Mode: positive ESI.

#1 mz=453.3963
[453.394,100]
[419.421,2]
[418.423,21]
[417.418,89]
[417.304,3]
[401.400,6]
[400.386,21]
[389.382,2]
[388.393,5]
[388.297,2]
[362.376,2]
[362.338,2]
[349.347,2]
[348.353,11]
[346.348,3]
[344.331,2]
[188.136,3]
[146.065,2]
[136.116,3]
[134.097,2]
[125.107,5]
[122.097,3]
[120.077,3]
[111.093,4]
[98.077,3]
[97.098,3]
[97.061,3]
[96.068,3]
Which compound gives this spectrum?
Losses from the precursor: HCl to 417.418. By mass alone: 125.107 C7H13N2+. Eluted at 576 s.

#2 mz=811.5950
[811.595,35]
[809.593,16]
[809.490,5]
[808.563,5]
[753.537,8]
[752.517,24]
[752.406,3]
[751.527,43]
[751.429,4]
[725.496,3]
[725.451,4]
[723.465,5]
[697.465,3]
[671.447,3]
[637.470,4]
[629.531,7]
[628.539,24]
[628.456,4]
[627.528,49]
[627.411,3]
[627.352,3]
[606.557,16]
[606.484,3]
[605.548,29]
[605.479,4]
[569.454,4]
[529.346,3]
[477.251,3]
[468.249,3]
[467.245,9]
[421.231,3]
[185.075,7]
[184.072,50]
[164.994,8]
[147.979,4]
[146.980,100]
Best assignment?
Ion formula probably C46H85NO8P+. What was isolated is the M+1 isotope of that ion. Eluted at 560 s.

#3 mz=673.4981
[673.501,34] = precursor
[671.483,6]
[657.496,4]
[656.488,7]
[655.490,21] = C39H68NaO6+ (H2O lost)
[599.423,3]
[587.420,9]
[586.416,42]
[585.411,100] = C34H58NaO6+ (C5H12O lost)
[583.398,5]
[558.421,4]
[557.415,6] = C33H58NaO5+
[555.390,3]
[543.413,3]
[543.372,6]
[533.383,11] = C32H53O6+
[475.343,4]
[461.327,3]
[452.274,8]
[434.272,3]
[433.298,14]
[421.231,4]
[420.274,5]
[391.244,7]
[339.284,6]
[336.218,3]
[335.214,12] = C18H32NaO4+
[333.158,3]
[323.181,3]
[274.269,5]
[267.114,4]
[247.134,4]
[230.040,6]
[223.130,4]
[211.060,5] = C10H11O5+
[139.031,3]
What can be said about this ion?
Ion formula probably C39H70NaO7+. Eluted at 538 s.
Structure candidates for C39H70O7 [M+Na]+, most likely first: CCCCCCCCC1OC1CCCCCCCC(=O)OCCCOC(=O)CCCCCCCC1OC1CC1OC1CCCCC, p=0.08; something else, p=0.92

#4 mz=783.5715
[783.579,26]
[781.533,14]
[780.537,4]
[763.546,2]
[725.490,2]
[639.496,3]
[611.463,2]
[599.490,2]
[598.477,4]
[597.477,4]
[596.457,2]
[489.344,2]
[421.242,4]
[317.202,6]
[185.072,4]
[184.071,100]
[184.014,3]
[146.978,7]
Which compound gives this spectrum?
Ion formula probably C42H82NNaO8P+. What was isolated is the M+1 isotope of that ion. Eluted at 586 s.

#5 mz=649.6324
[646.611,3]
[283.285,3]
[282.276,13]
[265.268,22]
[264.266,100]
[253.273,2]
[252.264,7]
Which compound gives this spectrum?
Tentatively the lipid Cer 42:2;O2 (C42H81NO3, [M+H]+). What was isolated is the M+1 isotope of that ion. Eluted at 694 s.

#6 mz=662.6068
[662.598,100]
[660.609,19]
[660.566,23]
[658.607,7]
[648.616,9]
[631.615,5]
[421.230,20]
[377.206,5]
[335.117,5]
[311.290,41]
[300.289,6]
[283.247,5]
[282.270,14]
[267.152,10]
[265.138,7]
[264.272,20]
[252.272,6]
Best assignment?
Reads as inorganic or metal-containing ion. A better scan would help confirm this. Eluted at 660 s.

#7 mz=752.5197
[752.523,16] = precursor
[694.449,8]
[693.443,15] = C39H66O8P+ (C3H9N lost)
[570.457,12] = C33H65NO4P+
[570.396,4]
[569.449,19]
[548.478,4]
[548.442,3]
[547.467,16] = C35H63O4+
[465.235,2]
[421.237,3]
[263.239,3]
[185.075,6]
[184.072,100] = C5H15NO4P+
[184.021,3]
[164.991,4]
[146.979,43]
[124.997,2]
[123.114,3]
Best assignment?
Ion formula probably C42H75NO8P+. Eluted at 545 s.

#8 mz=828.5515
[828.552,41] = precursor
[826.666,6]
[826.606,10]
[825.603,9]
[825.542,6]
[824.553,5]
[771.519,8] = C44H77NaO7P+ (C2H3NO lost)
[770.490,29]
[769.475,33] = C43H71NaO8P+ (C3H9N lost)
[763.523,5]
[741.518,11]
[691.529,22]
[647.479,11]
[646.489,30]
[645.485,100]
[645.367,11]
[624.490,8]
[624.425,5]
[623.509,6]
[623.470,5]
[547.358,5]
[421.229,15]
[375.240,5]
[337.264,10]
[323.173,5]
[321.124,5]
[313.263,6]
[295.135,6]
[226.948,10]
[218.917,6]
[216.925,6]
[207.150,5]
[195.095,7]
[184.072,17]
[181.122,5] = C11H17O2+
[146.980,56] = C2H5NaO4P+
Which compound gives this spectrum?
Composition C46H80NNaO8P+; not identified further. A better scan would help confirm this. Eluted at 590 s.

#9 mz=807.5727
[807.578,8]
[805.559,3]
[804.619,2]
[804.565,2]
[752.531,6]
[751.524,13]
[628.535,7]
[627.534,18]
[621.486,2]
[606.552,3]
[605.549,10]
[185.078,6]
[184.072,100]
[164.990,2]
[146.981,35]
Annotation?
Tentatively the lipid PC 38:6 (C46H80NO8P, [M+H]+). What was isolated is the M+1 isotope of that ion. Eluted at 570 s.

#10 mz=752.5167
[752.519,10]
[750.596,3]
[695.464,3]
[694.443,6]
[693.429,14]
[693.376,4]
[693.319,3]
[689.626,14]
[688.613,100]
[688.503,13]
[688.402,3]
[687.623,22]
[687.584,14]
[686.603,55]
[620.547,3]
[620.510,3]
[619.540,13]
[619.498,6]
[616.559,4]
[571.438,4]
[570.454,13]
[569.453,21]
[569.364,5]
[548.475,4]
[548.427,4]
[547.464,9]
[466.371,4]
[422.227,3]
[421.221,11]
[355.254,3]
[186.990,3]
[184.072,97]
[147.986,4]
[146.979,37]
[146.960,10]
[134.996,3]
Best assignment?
Ion formula probably C42H75NO8P+. Some main peaks are unassigned, so the spectrum may be mixed. Eluted at 653 s.

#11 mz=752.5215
[752.513,14] = precursor
[695.488,4]
[694.415,6]
[693.446,19] = C39H66O8P+ (C3H9N lost)
[688.582,6]
[685.443,4]
[684.537,4]
[571.402,4]
[570.458,16]
[569.451,28]
[548.473,18] = C31H67NO4P+
[548.398,4]
[547.475,17]
[491.194,4]
[465.187,6]
[423.235,7]
[422.246,7] = C23H37NO4P+
[421.228,12] = C20H38O7P+
[421.200,12]
[355.275,8]
[321.145,5]
[226.960,7]
[184.071,100] = C5H15NO4P+
[184.023,4]
[183.999,4] = C3H7NO6P+
[146.979,48]
[146.955,7]
[124.995,8]
[123.121,4]
Which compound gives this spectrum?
Ion formula probably C42H75NO8P+. Eluted at 678 s.

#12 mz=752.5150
[752.516,23] = precursor
[750.449,3]
[695.451,4]
[694.459,12]
[693.453,28]
[684.588,3]
[639.497,7]
[614.478,6]
[613.474,10]
[571.465,5]
[570.458,16]
[569.455,41]
[569.351,7] = C31H54O7P+
[549.481,4]
[548.464,11] = C34H62NO4+
[547.469,31] = C35H63O4+
[547.405,9] = C30H60O6P+
[498.315,4]
[465.245,6]
[439.224,3]
[422.236,4]
[421.222,9]
[421.182,3]
[264.260,6]
[263.230,5]
[226.957,3]
[216.924,5]
[211.217,3]
[185.074,3]
[184.071,100] = C5H15NO4P+
[164.983,4]
[147.979,4] = C3H3NO4P+
[146.981,82]
[146.942,6]
[134.998,4]
[107.086,4]
Identity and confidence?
Ion formula probably C42H75NO8P+. Eluted at 579 s.

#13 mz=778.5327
[778.536,18] = precursor
[774.592,3]
[721.471,6] = C39H71NaO8P+ (C3H7N lost)
[720.465,10]
[719.463,36] = C39H69NaO8P+ (C3H9N lost)
[642.509,8]
[641.507,13]
[597.482,9]
[597.443,6]
[596.464,18]
[595.470,41]
[574.502,7]
[573.491,17]
[499.345,4]
[497.281,5]
[465.245,7]
[465.210,4]
[422.227,8]
[421.224,30]
[421.162,5]
[401.265,6]
[383.260,5]
[378.194,6]
[377.198,12]
[327.221,17]
[327.126,3]
[321.142,10]
[263.230,5]
[185.073,7]
[184.072,100]
[183.962,4] = C2H3NO7P+
[158.964,6]
[146.979,88]
[135.115,5] = C10H15+
[134.996,5]
[111.077,4]
Which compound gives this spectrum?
Ion formula probably C42H78NNaO8P+. Eluted at 612 s.

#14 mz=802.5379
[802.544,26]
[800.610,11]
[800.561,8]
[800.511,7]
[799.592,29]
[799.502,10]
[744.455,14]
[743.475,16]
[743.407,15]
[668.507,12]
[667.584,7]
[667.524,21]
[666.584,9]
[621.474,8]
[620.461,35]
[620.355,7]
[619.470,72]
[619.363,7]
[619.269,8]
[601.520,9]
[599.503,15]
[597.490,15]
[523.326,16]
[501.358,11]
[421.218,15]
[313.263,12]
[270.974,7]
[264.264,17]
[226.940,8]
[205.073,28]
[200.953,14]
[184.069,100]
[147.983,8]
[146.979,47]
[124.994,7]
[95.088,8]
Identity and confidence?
Ion formula probably C46H77NO8P+. Eluted at 613 s.

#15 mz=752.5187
[752.512,17] = precursor
[749.586,5]
[694.424,7]
[693.442,21] = C39H66O8P+ (C3H9N lost)
[687.617,11]
[687.523,4]
[686.595,21]
[684.588,6]
[667.523,3]
[570.461,15]
[570.403,7]
[569.447,33]
[549.474,8]
[548.485,4]
[548.438,5] = C30H63NO5P+
[548.394,4]
[547.470,20] = C35H63O4+
[547.424,5] = C34H60O3P+
[465.236,4]
[422.233,7]
[422.209,5] = C22H33NO5P+
[421.227,10]
[401.261,4]
[337.276,4]
[327.230,5]
[321.137,5]
[301.206,7]
[226.947,4]
[211.195,4]
[185.076,6]
[184.071,100] = C5H15NO4P+
[158.961,4]
[146.980,43]
[128.070,3]
[125.000,8] = C2H6O4P+
[96.093,3]
Which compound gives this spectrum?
Likely formula C42H74NO8P ([M+H]+, ion C42H75NO8P+). Eluted at 614 s.

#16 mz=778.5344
[778.532,29] = precursor
[775.597,10]
[721.454,6]
[720.457,12] = C40H67NO8P+ (C4H10 lost)
[719.477,17]
[719.428,21]
[644.572,6]
[643.588,9]
[643.504,10]
[642.571,30]
[599.491,4]
[597.476,7]
[597.438,5] = C38H62O3P+
[596.471,28] = C35H67NO4P+
[595.469,51]
[577.506,6]
[575.496,8]
[574.501,13]
[573.484,26] = C37H65O4+
[476.295,4]
[465.238,5] = C25H38O6P+
[422.231,10]
[421.234,40]
[421.122,5]
[421.082,4]
[378.217,5]
[377.211,12]
[377.188,11]
[327.206,4]
[322.149,4]
[321.143,5] = C14H26O6P+
[226.955,4]
[185.074,6]
[184.072,90] = C5H15NO4P+
[164.990,8]
[146.978,100]
Best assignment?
Ion formula probably C44H77NO8P+. Eluted at 643 s.

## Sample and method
Source given for the study: animalia
Instrument: maXis
Preparation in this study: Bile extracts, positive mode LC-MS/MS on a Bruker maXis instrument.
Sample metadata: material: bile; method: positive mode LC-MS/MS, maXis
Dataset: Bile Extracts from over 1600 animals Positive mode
Keywords: Bile Acids, Animals, Bile Salts
MassIVE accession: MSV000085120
